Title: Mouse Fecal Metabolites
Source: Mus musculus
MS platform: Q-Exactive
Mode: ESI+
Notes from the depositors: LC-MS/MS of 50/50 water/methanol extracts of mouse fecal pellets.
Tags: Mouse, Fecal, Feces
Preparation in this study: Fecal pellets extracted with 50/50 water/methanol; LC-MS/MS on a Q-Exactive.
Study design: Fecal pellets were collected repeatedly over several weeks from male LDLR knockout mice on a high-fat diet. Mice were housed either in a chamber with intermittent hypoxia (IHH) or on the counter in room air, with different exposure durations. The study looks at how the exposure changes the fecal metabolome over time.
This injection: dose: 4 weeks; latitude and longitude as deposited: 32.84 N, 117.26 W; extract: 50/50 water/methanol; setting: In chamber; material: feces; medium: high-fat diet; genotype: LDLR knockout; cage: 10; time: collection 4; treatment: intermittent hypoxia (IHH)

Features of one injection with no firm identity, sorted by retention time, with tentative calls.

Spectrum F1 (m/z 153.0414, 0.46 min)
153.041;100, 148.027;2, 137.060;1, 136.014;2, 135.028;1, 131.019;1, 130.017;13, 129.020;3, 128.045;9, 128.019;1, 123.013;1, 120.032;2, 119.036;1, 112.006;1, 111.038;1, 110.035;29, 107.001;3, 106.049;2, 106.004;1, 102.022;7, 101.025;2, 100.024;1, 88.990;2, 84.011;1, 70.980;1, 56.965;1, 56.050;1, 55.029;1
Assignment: C5H5N4O2+; most likely C5H4N4O2 as [M+H]+. No structure assigned.

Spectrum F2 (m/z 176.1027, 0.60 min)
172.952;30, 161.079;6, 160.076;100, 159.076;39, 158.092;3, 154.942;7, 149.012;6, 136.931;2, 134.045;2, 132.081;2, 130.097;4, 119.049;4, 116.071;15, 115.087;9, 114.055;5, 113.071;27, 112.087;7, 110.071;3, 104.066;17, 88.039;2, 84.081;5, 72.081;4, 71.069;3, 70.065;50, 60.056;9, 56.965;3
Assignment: [M+H]+ of C6H13N3O3, probably Citrulline, NC(=O)NCCCC(N)C(=O)O. Much of the strong signal is not assigned to this ion.

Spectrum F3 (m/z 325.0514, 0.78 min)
283.041;8 [C8H15N2O5S2+ loss of C2H2O], 279.046;7 [C9H15N2O4S2+ loss of CH2O2], 237.040;5, 213.123;29 [C10H17N2O3+], 211.148;8, 204.072;5, 188.077;8, 186.058;5 [C8H12NO2S+], 183.152;6, 170.064;7 [C8H12NOS+], 164.038;21 [C5H10NO3S+ (*SCC(NC(C)=O)C(=O)O)], 163.025;5, 162.022;100 [C5H8NO3S+ (*SCC(NC(C)=O)C(=O)O)], 156.077;22, 146.027;7 [C5H8NO2S+], 136.076;5 [C8H10NO+], 122.071;8, 122.027;12 [C3H8NO2S+], 120.996;6 [C3H5O3S+], 120.081;11 [C8H10N+], 116.071;7 [C5H10NO2+], 116.016;8 [C4H6NOS+], 110.071;23, 86.096;14 [C5H12N+], 84.081;6 [C5H10N+], 84.045;5 [C4H6NO+], 74.006;5 [C2H4NS+], 70.065;24 [C4H8N+]
Assignment: [M+H]+ of C10H16N2O6S2, probably N,N'-Diacetyl-L-cystine, CC(=O)NC(CSSCC(NC(C)=O)C(=O)O)C(=O)O. Likely class: Carboxylic acids and derivatives.
Structure candidates for C10H16N2O6S2 [M+H]+, most likely first: N,N'-Diacetyl-L-cystine, CC(=O)NC(CSSCC(NC(C)=O)C(=O)O)C(=O)O, p=0.79 | CC(=O)NC(CSSCC(NC(C)=O)C(=O)O)OC=O, p=0.06 | CC(=O)N(C(C)=O)C(CSSCC(N)C(=O)O)C(=O)O, p=0.03 | none of these, p=0.12

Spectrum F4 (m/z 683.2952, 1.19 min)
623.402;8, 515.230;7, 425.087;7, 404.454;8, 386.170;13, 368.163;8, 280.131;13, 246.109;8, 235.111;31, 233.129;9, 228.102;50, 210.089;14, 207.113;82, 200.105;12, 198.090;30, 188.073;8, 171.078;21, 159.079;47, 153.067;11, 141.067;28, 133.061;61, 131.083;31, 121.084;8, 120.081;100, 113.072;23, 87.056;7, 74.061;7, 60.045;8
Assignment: By mass alone: 120.081 C8H10N+, 87.056 C3H7N2O+, 74.061 C3H8NO+, 60.045 C2H6NO+. Commonly read as 120.081 (phenylalanine immonium), though other structures fit.

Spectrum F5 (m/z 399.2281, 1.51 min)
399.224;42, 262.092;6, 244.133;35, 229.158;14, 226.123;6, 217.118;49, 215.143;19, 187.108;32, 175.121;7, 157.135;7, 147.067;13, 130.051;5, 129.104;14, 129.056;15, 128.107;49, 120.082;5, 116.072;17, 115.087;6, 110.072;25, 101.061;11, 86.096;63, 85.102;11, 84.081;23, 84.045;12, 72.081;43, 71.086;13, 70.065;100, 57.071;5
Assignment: By mass alone: 130.051 C5H8NO3+, 120.082 C8H10N+, 116.072 C5H10NO2+, 115.087 C5H11N2O+, 101.061 C5H9O2+, 86.096 C5H12N+, 85.102 C6H13+, 84.081 C5H10N+, 84.045 C4H6NO+, 72.081 C4H10N+, 71.086 C5H11+, 70.065 C4H8N+, 57.071 C4H9+. Commonly read as 84.081 (lysine or pipecolate immonium), 70.065 (proline immonium), though other structures fit. Formula candidates: C23H31N2O4+ 0.25.

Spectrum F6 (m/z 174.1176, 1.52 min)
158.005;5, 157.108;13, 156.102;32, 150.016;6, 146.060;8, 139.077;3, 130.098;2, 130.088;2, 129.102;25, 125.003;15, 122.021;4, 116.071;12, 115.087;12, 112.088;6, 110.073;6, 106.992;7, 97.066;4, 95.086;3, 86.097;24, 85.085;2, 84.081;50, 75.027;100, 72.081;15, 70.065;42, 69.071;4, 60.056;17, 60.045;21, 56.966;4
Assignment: Unassigned.

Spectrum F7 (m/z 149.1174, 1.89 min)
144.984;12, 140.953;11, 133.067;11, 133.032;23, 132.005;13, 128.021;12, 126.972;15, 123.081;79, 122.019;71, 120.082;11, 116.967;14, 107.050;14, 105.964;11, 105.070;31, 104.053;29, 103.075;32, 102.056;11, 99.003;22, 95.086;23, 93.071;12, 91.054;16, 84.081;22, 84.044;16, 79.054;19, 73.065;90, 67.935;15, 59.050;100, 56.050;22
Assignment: Precursor loses C2H6O to 103.075, 3 H2O to 95.086. By mass alone: 84.081 C5H10N+, 59.050 C3H7O+. Commonly read as 84.081 (lysine or pipecolate immonium), though other structures fit.

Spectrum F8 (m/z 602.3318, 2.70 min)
400.198;4, 327.202;11 [C15H27N4O4+], 299.213;4, 276.134;9 [C14H18N3O3+], 259.111;12 [C19H15O+], 258.123;12 [C14H16N3O2+], 257.172;4, 256.165;20 [C12H22N3O3+], 230.129;6 [C13H16N3O+], 211.144;7 [C11H19N2O2+], 201.127;5 [C14H17O+], 187.089;9, 185.131;6 [C14H17+], 182.081;5 [C9H12NO3+], 173.128;6 [C8H17N2O2+], 164.071;4 [C9H10NO2+], 159.094;14, 157.134;4, 143.084;7, 136.078;4, 132.081;4, 120.081;6 [C8H10N+], 115.088;5, 99.055;6 [C4H7N2O+], 87.100;5, 86.096;100 [C5H12N+], 72.081;11 [C4H10N+], 70.065;17 [C4H8N+]
Assignment: C29H44N7O7+; most likely C29H43N7O7 as [M+H]+. No structure assigned.
Structure candidates for C29H43N7O7 [M+H]+, most likely first: CC(C)CC(NC(=O)C(C)NC(=O)C(C)N)C(=O)NC(C)C(=O)NC(Cc1c[nH]c2ccccc12)C(=O)NC(C)C(=O)O (in silico), p=0.17 | none of these, p=0.83
